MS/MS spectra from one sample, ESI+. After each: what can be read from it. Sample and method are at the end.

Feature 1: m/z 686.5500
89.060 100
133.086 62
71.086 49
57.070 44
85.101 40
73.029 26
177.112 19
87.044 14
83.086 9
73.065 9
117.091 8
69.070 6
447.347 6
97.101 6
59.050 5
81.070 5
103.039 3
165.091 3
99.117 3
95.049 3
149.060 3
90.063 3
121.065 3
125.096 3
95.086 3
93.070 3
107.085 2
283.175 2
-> By mass alone: 133.086 C6H13O3+, 117.091 C6H13O2+, 97.101 C7H13+, 89.060 C4H9O2+, 87.044 C4H7O2+, 85.101 C6H13+, 83.086 C6H11+, 73.065 C4H9O+, 73.029 C3H5O2+, 71.086 C5H11+, 69.070 C5H9+, 59.050 C3H7O+, 57.070 C4H9+. Often a marker: 133.086 (polyethylene glycol unit), 89.060 (polyethylene glycol unit); isomers are possible. Elutes at 295 s.

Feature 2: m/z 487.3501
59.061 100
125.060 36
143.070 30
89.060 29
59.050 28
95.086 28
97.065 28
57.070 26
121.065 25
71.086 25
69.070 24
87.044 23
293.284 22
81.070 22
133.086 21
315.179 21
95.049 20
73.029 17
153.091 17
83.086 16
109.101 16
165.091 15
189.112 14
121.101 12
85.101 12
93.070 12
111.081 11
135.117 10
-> By mass alone: 143.070 C7H11O3+, 135.117 C10H15+, 133.086 C6H13O3+, 125.060 C7H9O2+, 121.101 C9H13+, 121.065 C8H9O+, 111.081 C7H11O+, 109.101 C8H13+, 97.065 C6H9O+, 95.086 C7H11+, 95.049 C6H7O+, 93.070 C7H9+, 89.060 C4H9O2+, 87.044 C4H7O2+, 85.101 C6H13+, 83.086 C6H11+, 81.070 C6H9+, 73.029 C3H5O2+, 71.086 C5H11+, 69.070 C5H9+, 59.061 C2H7N2+, 59.050 C3H7O+, 57.070 C4H9+. Often a marker: 133.086 (polyethylene glycol unit), 89.060 (polyethylene glycol unit); isomers are possible. Elutes at 296 s.

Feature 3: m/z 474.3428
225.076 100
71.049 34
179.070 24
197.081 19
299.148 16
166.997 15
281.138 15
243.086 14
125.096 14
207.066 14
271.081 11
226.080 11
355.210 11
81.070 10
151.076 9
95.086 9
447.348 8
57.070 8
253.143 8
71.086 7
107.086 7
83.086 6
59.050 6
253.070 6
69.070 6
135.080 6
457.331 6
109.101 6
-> By mass alone: 135.080 C9H11O+, 125.096 C8H13O+, 109.101 C8H13+, 107.086 C8H11+, 95.086 C7H11+, 83.086 C6H11+, 81.070 C6H9+, 71.086 C5H11+, 71.049 C4H7O+, 69.070 C5H9+, 59.050 C3H7O+, 57.070 C4H9+. Elutes at 295 s.

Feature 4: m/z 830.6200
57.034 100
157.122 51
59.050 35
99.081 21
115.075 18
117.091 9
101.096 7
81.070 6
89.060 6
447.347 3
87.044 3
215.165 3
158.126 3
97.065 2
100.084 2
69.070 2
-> Tentative composition C42H88NO14+. Elutes at 294 s.
Fragment ions: 57.034 = C3H5O+ | 59.050 = C3H7O+ | 81.070 = C6H9+ | 89.060 = C4H9O2+ | 99.081 = C6H11O+ | 101.096 = C6H13O+ | 115.075 = C6H11O2+ | 117.091 = C6H13O2+ | 157.122 = C9H17O2+
Chance of each structure for C42H84O14 [M+NH4]+: C=CCOCC(C)OCC(C)OCC(C)OCC(C)OCC(C)OCC(C)OCC(C)OCC(C)OCC(C)OCC(C)OCC(C)OCC(C)OCC(C)O (in silico) 0.08 | C=CCOC(C)COC(C)COC(C)COC(C)COC(C)COC(C)COC(C)COC(C)COC(C)COC(C)COC(C)COC(C)COC(C)CO (in silico) 0.05 | none of these 0.87

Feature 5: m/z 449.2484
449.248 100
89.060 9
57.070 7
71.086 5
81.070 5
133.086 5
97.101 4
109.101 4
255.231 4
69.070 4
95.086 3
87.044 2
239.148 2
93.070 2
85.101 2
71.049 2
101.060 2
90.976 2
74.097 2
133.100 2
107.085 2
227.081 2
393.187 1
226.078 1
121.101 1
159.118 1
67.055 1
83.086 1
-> Neutral losses: C4H8 to 393.187. By mass alone: 159.118 C12H15+, 121.101 C9H13+, 109.101 C8H13+, 107.085 C8H11+, 97.101 C7H13+, 95.086 C7H11+, 93.070 C7H9+, 89.060 C4H9O2+, 87.044 C4H7O2+, 85.101 C6H13+, 83.086 C6H11+, 81.070 C6H9+, 74.097 C4H12N+, 71.086 C5H11+, 71.049 C4H7O+, 69.070 C5H9+, 67.055 C5H7+, 57.070 C4H9+. Often a marker: 89.060 (polyethylene glycol unit); isomers are possible. Formula candidates: C20H37N2O9+ (89% of fragment height). Elutes at 293 s.

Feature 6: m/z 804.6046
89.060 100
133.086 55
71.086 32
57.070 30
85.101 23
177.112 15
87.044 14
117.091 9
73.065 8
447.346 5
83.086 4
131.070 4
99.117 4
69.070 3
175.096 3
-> Tentatively CCCCCCCCCCCCCCOCCOCCOCCOCCOCCOCCOCCOCCOCCOCCOCCOCCOCCO or a related isomer (C40H82O14, [M+NH4]+). Class: Organooxygen compounds. Elutes at 292 s.
Fragment ions: 57.070 = C4H9+ | 71.086 = C5H11+ | 73.065 = C4H9O+ | 83.086 = C6H11+ | 85.101 = C6H13+ | 87.044 = C4H7O2+ | 89.060 = C4H9O2+ | 117.091 = C6H13O2+ | 133.086 = C6H13O3+ | 177.112 = C8H17O4+
Chance of each structure for C40H82O14 [M+NH4]+: CCCCCCCCCCCCCCOCCOCCOCCOCCOCCOCCOCCOCCOCCOCCOCCOCCOCCO 0.52 | none of these 0.48

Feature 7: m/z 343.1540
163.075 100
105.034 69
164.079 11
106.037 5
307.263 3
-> [M+H]+ of C20H22O5; best candidate, uncertain: Di(propylene glycol) dibenzoate, CC(COCC(C)OC(=O)c1ccccc1)OC(=O)c1ccccc1. Class: Benzene and substituted derivatives. Elutes at 295 s.
Fragment ions: 105.034 = C7H5O+ | 163.075 = C10H11O2+
Chance of each structure for C20H22O5 [M+H]+: Di(propylene glycol) dibenzoate, CC(COCC(C)OC(=O)c1ccccc1)OC(=O)c1ccccc1 0.61 | 2-(2-benzoyloxypropoxy)propyl benzoate, CC(COC(=O)c1ccccc1)OCC(C)OC(=O)c1ccccc1 0.11 | 3-(3-benzoyloxypropoxy)propyl benzoate, O=C(OCCCOCCCOC(=O)c1ccccc1)c1ccccc1 0.10 | 2-(1-benzoyloxypropan-2-yloxy)propyl benzoate, CC(COC(=O)c1ccccc1)OC(C)COC(=O)c1ccccc1 0.09 | none of these 0.09

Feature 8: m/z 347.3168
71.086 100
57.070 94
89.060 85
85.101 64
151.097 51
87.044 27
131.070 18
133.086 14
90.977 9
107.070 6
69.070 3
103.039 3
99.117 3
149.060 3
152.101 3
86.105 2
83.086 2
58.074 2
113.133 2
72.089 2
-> Tentatively 2-[2-(2-tetradecoxyethoxy)ethoxy]ethanol, CCCCCCCCCCCCCCOCCOCCOCCO or a related isomer (C20H42O4, [M+H]+). Class: Organooxygen compounds. Elutes at 292 s.
Fragment ions: 57.070 = C4H9+ | 71.086 = C5H11+ | 85.101 = C6H13+ | 87.044 = C4H7O2+ | 107.070 = C4H11O3+ | 131.070 = C6H11O3+ | 151.097 = C6H15O4+
Chance of each structure for C20H42O4 [M+H]+: 2-[2-(2-tetradecoxyethoxy)ethoxy]ethanol, CCCCCCCCCCCCCCOCCOCCOCCO 0.69 | none of these 0.31

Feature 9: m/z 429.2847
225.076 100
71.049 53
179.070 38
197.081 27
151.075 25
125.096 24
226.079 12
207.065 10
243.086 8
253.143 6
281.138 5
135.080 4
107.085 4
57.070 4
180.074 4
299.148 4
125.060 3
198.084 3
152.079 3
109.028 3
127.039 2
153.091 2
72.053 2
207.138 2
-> Ion C23H41O7+, likely [M+H]+ of C23H40O7; structure open. Elutes at 295 s.
Fragment ions: 57.070 = C4H9+ | 71.049 = C4H7O+ | 107.085 = C8H11+ | 125.096 = C8H13O+ | 135.080 = C9H11O+ | 151.075 = C9H11O2+ | 179.070 = C10H11O3+ | 197.081 = C10H13O4+ | 207.065 = C11H11O4+ | 225.076 = C11H13O5+ | 243.086 = C11H15O6+ | 253.143 = C14H21O4+

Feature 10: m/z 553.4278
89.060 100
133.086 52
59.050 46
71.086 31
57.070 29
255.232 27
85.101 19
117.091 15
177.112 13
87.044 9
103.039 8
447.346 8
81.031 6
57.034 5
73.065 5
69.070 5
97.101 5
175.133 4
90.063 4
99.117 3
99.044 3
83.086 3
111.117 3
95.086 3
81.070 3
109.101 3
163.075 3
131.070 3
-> Ion C29H61O9+, likely [M+H]+ of C29H60O9; structure open. Class: Organooxygen compounds. Elutes at 292 s.
Fragment ions: 57.034 = C3H5O+ | 57.070 = C4H9+ | 59.050 = C3H7O+ | 69.070 = C5H9+ | 71.086 = C5H11+ | 73.065 = C4H9O+ | 85.101 = C6H13+ | 87.044 = C4H7O2+ | 89.060 = C4H9O2+ | 97.101 = C7H13+ | 103.039 = C4H7O3+ | 117.091 = C6H13O2+ | 133.086 = C6H13O3+ | 177.112 = C8H17O4+ | 255.232 = C16H31O2+
Chance of each structure for C29H60O9 [M+H]+: CCCCCCCCCCCCCOCCOCCOCCOCCOCCOCCOCCOCCO 0.08 | CCCCCCCCCCCCOCC(C)OCCOCCOCCOCCOCCOCCOCCO 0.06 | none of these 0.86

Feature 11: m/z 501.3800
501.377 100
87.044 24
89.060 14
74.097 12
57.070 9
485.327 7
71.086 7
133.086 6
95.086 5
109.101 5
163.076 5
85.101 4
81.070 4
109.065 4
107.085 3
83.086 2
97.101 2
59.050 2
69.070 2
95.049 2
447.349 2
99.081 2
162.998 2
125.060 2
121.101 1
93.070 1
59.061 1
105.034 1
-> Tentative composition C28H53O7+. This scan alone may not settle the call. Elutes at 294 s.
Fragment ions: 57.070 = C4H9+ | 59.050 = C3H7O+ | 69.070 = C5H9+ | 71.086 = C5H11+ | 81.070 = C6H9+ | 83.086 = C6H11+ | 85.101 = C6H13+ | 87.044 = C4H7O2+ | 93.070 = C7H9+ | 95.049 = C6H7O+ | 95.086 = C7H11+ | 97.101 = C7H13+ | 99.081 = C6H11O+ | 105.034 = C7H5O+ | 107.085 = C8H11+ | 109.065 = C7H9O+ | 109.101 = C8H13+ | 121.101 = C9H13+ | 125.060 = C7H9O2+ | 163.076 = C10H11O2+ | 447.349 = C28H47O4+ | 501.377 = C28H53O7+ (precursor)

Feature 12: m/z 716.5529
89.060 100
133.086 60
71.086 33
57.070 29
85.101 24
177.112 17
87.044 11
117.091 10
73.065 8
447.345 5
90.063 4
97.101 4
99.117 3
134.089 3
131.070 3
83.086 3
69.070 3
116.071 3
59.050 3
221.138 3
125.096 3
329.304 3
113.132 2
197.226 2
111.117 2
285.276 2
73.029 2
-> Tentatively CCCCCCCCCCCCCCOCCOCCOCCOCCOCCOCCOCCOCCOCCOCCOCCO or a related isomer (C36H74O12, [M+NH4]+). Class: Organooxygen compounds. Elutes at 295 s.
Fragment ions: 57.070 = C4H9+ | 71.086 = C5H11+ | 73.065 = C4H9O+ | 85.101 = C6H13+ | 87.044 = C4H7O2+ | 89.060 = C4H9O2+ | 117.091 = C6H13O2+ | 133.086 = C6H13O3+ | 177.112 = C8H17O4+
Chance of each structure for C36H74O12 [M+NH4]+: CCCCCCCCCCCCCCOCCOCCOCCOCCOCCOCCOCCOCCOCCOCCOCCO 0.56 | none of these 0.44

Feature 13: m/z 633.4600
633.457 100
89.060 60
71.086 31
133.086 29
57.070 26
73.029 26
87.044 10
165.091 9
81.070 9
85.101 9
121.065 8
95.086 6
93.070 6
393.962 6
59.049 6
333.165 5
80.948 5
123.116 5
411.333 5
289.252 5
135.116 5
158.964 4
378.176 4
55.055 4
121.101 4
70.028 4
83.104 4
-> By mass alone: 135.116 C10H15+, 133.086 C6H13O3+, 123.116 C9H15+, 121.101 C9H13+, 95.086 C7H11+, 93.070 C7H9+, 89.060 C4H9O2+, 87.044 C4H7O2+, 85.101 C6H13+, 81.070 C6H9+, 73.029 C3H5O2+, 71.086 C5H11+, 70.028 C3H4NO+, 59.049 C3H7O+, 57.070 C4H9+, 55.055 C4H7+. Often a marker: 133.086 (polyethylene glycol unit), 89.060 (polyethylene glycol unit); isomers are possible. Formula candidates: C34H65O10+ (90% of fragment height). Elutes at 296 s.

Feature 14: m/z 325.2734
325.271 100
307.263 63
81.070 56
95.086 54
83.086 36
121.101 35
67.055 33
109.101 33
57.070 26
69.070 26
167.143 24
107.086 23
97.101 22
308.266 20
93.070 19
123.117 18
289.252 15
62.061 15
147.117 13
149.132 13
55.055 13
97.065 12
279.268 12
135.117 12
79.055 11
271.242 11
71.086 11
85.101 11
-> Neutral losses: H2O to 307.263, 2 H2O to 289.252, CH2O2 to 279.268, 3 H2O to 271.242. By mass alone: 167.143 C11H19O+, 149.132 C11H17+, 135.117 C10H15+, 123.117 C9H15+, 121.101 C9H13+, 109.101 C8H13+, 107.086 C8H11+, 97.101 C7H13+, 97.065 C6H9O+, 95.086 C7H11+, 93.070 C7H9+, 85.101 C6H13+, 83.086 C6H11+, 81.070 C6H9+, 79.055 C6H7+, 71.086 C5H11+, 69.070 C5H9+, 67.055 C5H7+, 62.061 C2H8NO+, 57.070 C4H9+, 55.055 C4H7+. Elutes at 292 s.

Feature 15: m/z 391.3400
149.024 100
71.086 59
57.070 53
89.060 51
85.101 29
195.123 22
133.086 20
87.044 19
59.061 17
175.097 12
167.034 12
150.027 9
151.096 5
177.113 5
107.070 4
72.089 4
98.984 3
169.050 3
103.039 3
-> Tentative composition C22H47O5+. Elutes at 292 s.
Fragment ions: 57.070 = C4H9+ | 71.086 = C5H11+ | 85.101 = C6H13+ | 87.044 = C4H7O2+ | 151.096 = C6H15O4+ | 175.097 = C8H15O4+ | 195.123 = C8H19O5+

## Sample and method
Species: Homo sapiens
Acquired on: Q Exactive
Extract: ethanol-water (9:1)
Material: arm skin swab
Time: day 4
Method: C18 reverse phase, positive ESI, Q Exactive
